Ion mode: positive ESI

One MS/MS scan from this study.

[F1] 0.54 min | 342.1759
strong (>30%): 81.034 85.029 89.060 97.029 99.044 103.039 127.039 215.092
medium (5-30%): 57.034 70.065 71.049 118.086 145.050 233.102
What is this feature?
Tentative composition C13H28NO9+. Confidence 0.63.
Fragment ions: 233.102 = C10H17O6+ | 215.092 = C10H15O5+ | 145.050 = C6H9O4+ | 127.039 = C6H7O3+ | 103.039 = C4H7O3+ | 99.044 = C5H7O2+ | 97.029 = C5H5O2+ | 89.060 = C4H9O2+ | 85.029 = C4H5O2+ | 81.034 = C5H5O+ | 71.049 = C4H7O+ | 57.034 = C3H5O+
